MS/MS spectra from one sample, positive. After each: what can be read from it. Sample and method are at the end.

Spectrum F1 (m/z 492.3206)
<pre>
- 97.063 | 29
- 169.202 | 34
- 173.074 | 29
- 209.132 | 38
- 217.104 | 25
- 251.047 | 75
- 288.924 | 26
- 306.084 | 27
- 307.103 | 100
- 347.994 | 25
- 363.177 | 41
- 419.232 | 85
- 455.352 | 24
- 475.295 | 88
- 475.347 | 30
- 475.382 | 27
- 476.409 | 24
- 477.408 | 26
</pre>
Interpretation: Precursor loses NH3 to 475.295. It comes off at 465 s.

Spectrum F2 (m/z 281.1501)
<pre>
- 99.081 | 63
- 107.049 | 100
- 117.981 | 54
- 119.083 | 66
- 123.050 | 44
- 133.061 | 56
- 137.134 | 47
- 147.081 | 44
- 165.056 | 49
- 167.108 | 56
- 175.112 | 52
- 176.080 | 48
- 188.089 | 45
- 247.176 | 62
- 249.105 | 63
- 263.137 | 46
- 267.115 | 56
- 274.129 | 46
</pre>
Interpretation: Ranked ion formulas (unconfirmed): C14H21N2O4+ 0.61. If right, neutral C14H20N2O4, [M+H]+. Under C14H21N2O4+: peaks explained: 263.137 C14H19N2O3+, 175.112 C12H15O+, 147.081 C10H11O+, 133.061 C4H9N2O3+, 119.083 C4H11N2O2+, 107.049 C7H7O+, 99.081 C6H11O+. It comes off at 215 s.

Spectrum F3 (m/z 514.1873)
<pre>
- 109.028 | 7 [C6H5O2+]
- 120.100 | 5
- 123.119 | 6
- 156.075 | 7
- 163.078 | 6
- 177.055 | 11 [C10H9O3+]
- 180.965 | 7
- 181.049 | 100 [C9H9O4+]
- 213.092 | 5 [C14H13O2+]
- 219.032 | 5
- 256.097 | 6 [C15H14NO3+]
- 268.166 | 9
- 276.111 | 6
- 287.089 | 5 [C16H15O5+]
- 323.073 | 6 [C15H15O8+ loss of C8H17NO4]
- 325.095 | 11
- 343.099 | 12 [C15H19O9+ loss of C8H13NO3]
- 437.077 | 5
</pre>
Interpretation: Ion C23H32NO12+, likely [M+NH4]+ of C23H28O12; structure open. This scan alone may not settle the call. Estimated probability 0.70. It comes off at 181 s.
Structure candidates for C23H28O12 [M+NH4]+, most likely first: COc1cc(C(=O)OCC2OC(OCCc3ccc(O)c(O)c3)C(O)C(O)C2O)cc(OC)c1O, p=0.09; COc1cc(C(=O)OCC2OC(Oc3ccc(CCO)cc3O)C(O)C(O)C2O)cc(OC)c1O, p=0.05; COc1cc(C(=O)OCC2OC(Oc3cc(CCO)ccc3O)C(O)C(O)C2O)cc(OC)c1O, p=0.04; COc1cc(CO)ccc1OC1OC(COC(=O)c2cc(OC)c(O)c(OC)c2)C(O)C(O)C1O, p=0.04; something else, p=0.78

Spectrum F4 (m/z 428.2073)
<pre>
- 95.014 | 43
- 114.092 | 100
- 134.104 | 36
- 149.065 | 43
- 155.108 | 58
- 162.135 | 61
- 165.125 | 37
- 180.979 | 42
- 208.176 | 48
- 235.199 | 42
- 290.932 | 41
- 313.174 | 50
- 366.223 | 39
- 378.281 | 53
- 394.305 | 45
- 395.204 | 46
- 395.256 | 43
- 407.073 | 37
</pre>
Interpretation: Low-mass fragments fit 155.108 C9H15O2+, 95.014 C5H3O2+. It comes off at 339 s.

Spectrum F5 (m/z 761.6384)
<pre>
- 120.984 | 6
- 133.098 | 6
- 153.089 | 7 [C7H14NaO2+]
- 161.058 | 6
- 217.130 | 6 [C11H18N2NaO+]
- 272.214 | 7
- 301.168 | 7
- 306.860 | 6
- 322.823 | 7
- 379.233 | 6
- 382.262 | 7
- 390.708 | 7
- 392.314 | 100
- 393.313 | 30
- 394.311 | 6
- 460.217 | 6
- 524.299 | 6
- 565.370 | 6
</pre>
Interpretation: A weak lead: FA 18:1 amide of diethanolamine, C22H43NO3, [2M+Na]+. Another ion of the same compound would help confirm this. Estimated probability 0.56. It comes off at 423 s.

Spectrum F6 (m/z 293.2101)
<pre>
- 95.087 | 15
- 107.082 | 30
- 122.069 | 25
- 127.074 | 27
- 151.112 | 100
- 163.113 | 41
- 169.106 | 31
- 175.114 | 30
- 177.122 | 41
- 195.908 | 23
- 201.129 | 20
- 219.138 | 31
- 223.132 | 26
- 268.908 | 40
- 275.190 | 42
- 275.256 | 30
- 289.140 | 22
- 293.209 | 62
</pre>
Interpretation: Best ion formula, uncertain: C18H29O3+. This scan alone may not settle the call. Some main peaks are unassigned, so the spectrum may be mixed. It comes off at 420 s.

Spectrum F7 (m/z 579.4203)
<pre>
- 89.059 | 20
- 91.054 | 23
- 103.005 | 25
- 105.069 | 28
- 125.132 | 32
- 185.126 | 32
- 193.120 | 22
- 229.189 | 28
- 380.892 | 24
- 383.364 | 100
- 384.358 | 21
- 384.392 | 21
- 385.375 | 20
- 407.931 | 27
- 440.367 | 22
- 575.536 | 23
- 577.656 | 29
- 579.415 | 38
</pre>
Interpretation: Low-mass fragments fit 125.132 C9H17+, 91.054 C7H7+, 89.059 C4H9O2+. It comes off at 502 s.

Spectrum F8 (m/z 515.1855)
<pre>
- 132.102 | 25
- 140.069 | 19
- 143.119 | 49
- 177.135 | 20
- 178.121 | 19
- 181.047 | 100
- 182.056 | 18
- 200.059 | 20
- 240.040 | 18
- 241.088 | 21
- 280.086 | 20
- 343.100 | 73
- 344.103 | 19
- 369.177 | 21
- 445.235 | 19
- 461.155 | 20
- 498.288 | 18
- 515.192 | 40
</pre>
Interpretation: Precursor loses 3 H2O to 461.155. Low-mass fragments fit 143.119 C7H15N2O+. It comes off at 183 s.

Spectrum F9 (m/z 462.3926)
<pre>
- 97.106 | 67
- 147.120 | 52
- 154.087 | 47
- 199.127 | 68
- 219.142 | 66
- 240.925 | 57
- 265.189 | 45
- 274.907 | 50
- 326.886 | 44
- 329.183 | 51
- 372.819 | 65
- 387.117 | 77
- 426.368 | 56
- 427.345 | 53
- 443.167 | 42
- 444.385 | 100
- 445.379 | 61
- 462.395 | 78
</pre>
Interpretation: No annotation. It comes off at 524 s.

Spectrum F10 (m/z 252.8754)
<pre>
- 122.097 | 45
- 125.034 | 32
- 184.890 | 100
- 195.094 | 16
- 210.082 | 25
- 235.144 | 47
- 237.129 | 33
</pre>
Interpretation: Best ion formula, uncertain: C7H3BrNaS2+. Some main peaks are unassigned, so the spectrum may be mixed. It comes off at 591 s.

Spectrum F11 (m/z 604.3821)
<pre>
- 87.042 | 49
- 89.062 | 31
- 90.063 | 31
- 159.102 | 35 [C8H15O3+]
- 161.062 | 34
- 161.101 | 35
- 177.093 | 37
- 177.128 | 97 [C12H17O+]
- 179.072 | 38
- 207.103 | 76 [C12H15O3+]
- 208.103 | 30
- 217.120 | 88 [C14H17O2+]
- 219.143 | 40
- 263.163 | 81 [C16H23O3+]
- 342.167 | 31
- 411.331 | 31
- 587.439 | 37
- 604.386 | 100 [C34H54NO8+ precursor]
</pre>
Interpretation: Best ion formula, uncertain: C34H54NO8+. Estimated probability 0.57. It comes off at 419 s.

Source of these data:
Species: Homo sapiens
Mass spectrometer: maXis
Method: C18 positive ESI, maXis Q-TOF
Clinical group: healthy
Material: skin swab, Foot
Treatment: personal products resumed
Time: week 9
Project: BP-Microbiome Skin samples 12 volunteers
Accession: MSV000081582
